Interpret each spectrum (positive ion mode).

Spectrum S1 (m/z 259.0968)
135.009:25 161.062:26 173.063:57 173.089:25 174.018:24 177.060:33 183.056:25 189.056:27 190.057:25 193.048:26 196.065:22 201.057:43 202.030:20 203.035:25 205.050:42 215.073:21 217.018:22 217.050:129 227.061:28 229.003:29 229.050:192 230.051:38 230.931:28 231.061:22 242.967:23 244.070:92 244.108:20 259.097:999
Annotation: Ion formula C15H15O4+; adduct and structure open. Observed at 5.4 min.

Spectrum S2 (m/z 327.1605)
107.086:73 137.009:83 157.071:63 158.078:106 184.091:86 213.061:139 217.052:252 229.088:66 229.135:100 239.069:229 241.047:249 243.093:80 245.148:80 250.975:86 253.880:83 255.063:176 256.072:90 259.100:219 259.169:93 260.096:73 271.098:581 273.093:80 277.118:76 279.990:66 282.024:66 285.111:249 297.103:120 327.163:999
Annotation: Neutral losses: C3H6 to 285.111, C4H8 to 271.098. Small ions: 107.086 C8H11+. No formula scored well. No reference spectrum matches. Observed at 5.4 min.

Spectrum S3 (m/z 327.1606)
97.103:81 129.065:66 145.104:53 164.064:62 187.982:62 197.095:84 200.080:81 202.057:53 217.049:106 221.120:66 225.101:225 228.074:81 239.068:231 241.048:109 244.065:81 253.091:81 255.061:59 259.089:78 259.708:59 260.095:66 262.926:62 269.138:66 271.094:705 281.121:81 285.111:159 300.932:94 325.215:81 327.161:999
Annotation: Ion C20H23O4+, likely [M+H]+ of C20H22O4; structure open. A better scan would help confirm this. Observed at 5.4 min.
Possible structures for C20H22O4 [M+H]+ (probability): Dentatin, C=CC(C)(C)c1c2c(c(OC)c3ccc(=O)oc13)C=CC(C)(C)O2, p=29%; C=CCc1cc(O)c(O)c(-c2cc(CC=C)cc(OC)c2OC)c1, p=5%; C=CCc1cc(OC)c(O)c(-c2cc(CC=C)c(O)c(OC)c2)c1, p=4%; not listed, p=62%
Fragment ions: 327.161 precursor; 285.111 C17H17O4+; 271.094 C16H15O4+; 241.048 C14H9O4+; 239.068 C15H11O3+; 217.049 C12H9O4+; 197.095 C14H13O+

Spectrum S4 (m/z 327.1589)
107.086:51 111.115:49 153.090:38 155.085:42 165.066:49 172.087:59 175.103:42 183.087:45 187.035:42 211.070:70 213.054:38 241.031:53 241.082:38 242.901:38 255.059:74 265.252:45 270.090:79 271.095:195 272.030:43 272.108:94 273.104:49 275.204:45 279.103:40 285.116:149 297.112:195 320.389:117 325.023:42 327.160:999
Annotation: Tentative composition C20H23O4+. Observed at 5.4 min.

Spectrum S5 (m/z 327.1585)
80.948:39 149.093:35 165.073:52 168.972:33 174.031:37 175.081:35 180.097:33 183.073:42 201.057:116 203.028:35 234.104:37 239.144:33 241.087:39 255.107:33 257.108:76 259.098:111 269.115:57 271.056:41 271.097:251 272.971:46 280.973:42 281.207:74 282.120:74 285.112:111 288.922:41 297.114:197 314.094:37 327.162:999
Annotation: Tentative composition C20H23O4+. Observed at 5.4 min.

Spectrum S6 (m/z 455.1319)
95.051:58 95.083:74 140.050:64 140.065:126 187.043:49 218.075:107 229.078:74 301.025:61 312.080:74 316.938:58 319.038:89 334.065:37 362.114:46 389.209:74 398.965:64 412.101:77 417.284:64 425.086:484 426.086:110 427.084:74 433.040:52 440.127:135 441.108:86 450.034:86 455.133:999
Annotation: Tentative composition C22H24NaO9+. A better scan would help confirm this. Observed at 5.5 min.

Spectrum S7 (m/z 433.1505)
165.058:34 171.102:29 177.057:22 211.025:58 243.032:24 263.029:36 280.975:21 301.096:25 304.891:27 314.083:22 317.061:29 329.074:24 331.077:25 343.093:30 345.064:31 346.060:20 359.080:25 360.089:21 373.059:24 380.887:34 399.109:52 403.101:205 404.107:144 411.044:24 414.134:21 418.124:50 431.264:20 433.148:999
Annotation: Ion C22H25O9+, likely [M+H]+ of C22H24O9; structure open. Likely class: Flavonoids. Observed at 5.5 min.
Fragment ions: 403.101 C20H19O9+; 399.109 C21H19O8+; 343.093 C22H15O4+; 211.025 C9H7O6+; 171.102 C9H15O3+

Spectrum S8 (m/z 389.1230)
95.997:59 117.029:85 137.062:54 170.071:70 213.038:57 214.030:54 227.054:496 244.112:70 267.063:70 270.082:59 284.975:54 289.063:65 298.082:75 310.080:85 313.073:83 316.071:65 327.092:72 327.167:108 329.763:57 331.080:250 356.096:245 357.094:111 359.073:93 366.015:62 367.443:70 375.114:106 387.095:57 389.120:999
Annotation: Tentative composition C20H21O8+. Observed at 5.6 min.

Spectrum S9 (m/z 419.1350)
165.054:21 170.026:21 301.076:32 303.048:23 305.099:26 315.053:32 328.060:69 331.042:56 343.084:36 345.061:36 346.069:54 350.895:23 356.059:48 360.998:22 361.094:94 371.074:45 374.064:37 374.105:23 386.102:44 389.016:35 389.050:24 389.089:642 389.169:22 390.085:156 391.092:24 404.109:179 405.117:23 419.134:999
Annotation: [M+H]+ of C21H22O9; a weak lead is 7-Hydroxy-3,3',4',5,6,8-hexamethoxyflavone, COc1ccc(-c2oc3c(OC)c(O)c(OC)c(OC)c3c(=O)c2OC)cc1OC or something close to it. Likely class: Flavonoids. Observed at 5.7 min.
Possible structures for C21H22O9 [M+H]+ (probability): COc1ccc(-c2oc3c(OC)c(OC)c(OC)c(O)c3c(=O)c2OC)cc1OC, p=30%; Natsudaidain, COc1ccc(-c2oc3c(OC)c(OC)c(OC)c(OC)c3c(=O)c2O)cc1OC, p=7%; 7-Hydroxy-3,3',4',5,6,8-hexamethoxyflavone, COc1ccc(-c2oc3c(OC)c(O)c(OC)c(OC)c3c(=O)c2OC)cc1OC, p=5%; Gardenin A, COc1cc(-c2cc(=O)c3c(O)c(OC)c(OC)c(OC)c3o2)cc(OC)c1OC, p=3%; not listed, p=55%
Fragment ions: 419.134 precursor; 389.089 C19H17O9+; 371.074 C19H15O8+; 361.094 C18H17O8+; 345.061 C17H13O8+; 343.084 C18H15O7+; 331.042 C16H11O8+

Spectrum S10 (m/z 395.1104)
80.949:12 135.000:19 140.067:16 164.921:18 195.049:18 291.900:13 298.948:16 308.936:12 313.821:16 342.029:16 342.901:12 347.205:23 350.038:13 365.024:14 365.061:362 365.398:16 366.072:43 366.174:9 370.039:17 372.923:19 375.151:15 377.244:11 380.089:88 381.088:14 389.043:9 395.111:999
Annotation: Ion C20H20NaO7+, likely [M+Na]+ of C20H20O7; structure open. A better scan would help confirm this. Observed at 5.7 min.
Fragment ions: 395.111 precursor; 365.061 C18H14NaO7+; 195.049 C6H11O7+

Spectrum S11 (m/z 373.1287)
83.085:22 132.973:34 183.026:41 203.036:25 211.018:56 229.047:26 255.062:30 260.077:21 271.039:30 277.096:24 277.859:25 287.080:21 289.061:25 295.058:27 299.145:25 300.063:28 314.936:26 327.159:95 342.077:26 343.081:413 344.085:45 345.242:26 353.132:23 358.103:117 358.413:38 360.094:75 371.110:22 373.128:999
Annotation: Ion C20H21O7+, likely [M+H]+ of C20H20O7; structure open. Likely class: Flavonoids. Observed at 5.7 min.
Possible structures for C20H20O7 [M+H]+ (probability): Tangeritin, COc1ccc(-c2cc(=O)c3c(OC)c(OC)c(OC)c(OC)c3o2)cc1, p=25%; not listed, p=75%
Fragment ions: 373.128 precursor; 343.081 C18H15O7+; 295.058 C17H11O5+; 83.085 C6H11+

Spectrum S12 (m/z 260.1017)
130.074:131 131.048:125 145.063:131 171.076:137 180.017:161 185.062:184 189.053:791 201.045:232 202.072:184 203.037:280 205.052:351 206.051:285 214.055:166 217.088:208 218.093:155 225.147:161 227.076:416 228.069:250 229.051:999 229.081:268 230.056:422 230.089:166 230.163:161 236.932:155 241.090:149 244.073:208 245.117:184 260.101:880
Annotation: Neutral losses: C2H2O to 218.093. No formula scored well. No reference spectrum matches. Observed at 5.7 min.

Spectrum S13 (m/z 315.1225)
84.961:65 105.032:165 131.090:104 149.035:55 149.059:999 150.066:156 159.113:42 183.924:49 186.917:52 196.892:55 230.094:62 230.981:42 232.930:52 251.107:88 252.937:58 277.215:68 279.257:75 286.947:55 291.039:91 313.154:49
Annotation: Tentative composition C18H19O5+. A better scan would help confirm this. Observed at 5.8 min.
Fragment ions: 251.107 C17H15O2+; 149.059 C9H9O2+

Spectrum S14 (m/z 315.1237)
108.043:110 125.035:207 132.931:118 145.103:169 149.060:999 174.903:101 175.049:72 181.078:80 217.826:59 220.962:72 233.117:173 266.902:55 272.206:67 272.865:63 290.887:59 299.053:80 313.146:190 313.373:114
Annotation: Ion C18H19O5+, likely [M+H]+ of C18H18O5; structure open. A better scan would help confirm this. Observed at 5.8 min.
Possible structures for C18H18O5 [M+H]+ (probability): Diethylene glycol dibenzoate, O=C(OCCOCCOC(=O)c1ccccc1)c1ccccc1, p=34%; not listed, p=66%
Fragment ions: 233.117 C14H17O3+; 149.060 C9H9O2+

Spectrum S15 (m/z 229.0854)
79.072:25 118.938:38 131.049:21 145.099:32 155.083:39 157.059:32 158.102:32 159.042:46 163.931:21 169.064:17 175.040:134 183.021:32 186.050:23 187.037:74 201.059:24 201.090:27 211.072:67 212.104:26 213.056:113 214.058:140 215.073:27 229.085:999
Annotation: Ion C14H13O3+, likely [M+H]+ of C14H12O3; structure open. Observed at 5.8 min.

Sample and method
Source: Citrus sinensis
Acquired on: maXis 4G
Preparation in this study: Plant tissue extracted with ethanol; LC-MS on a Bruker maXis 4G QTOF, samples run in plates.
Genotype: rootstock: Swingle
Health: Survivor
Hlb disease rating: 1
Strain: Hamlin
Material: Leaf
Dataset: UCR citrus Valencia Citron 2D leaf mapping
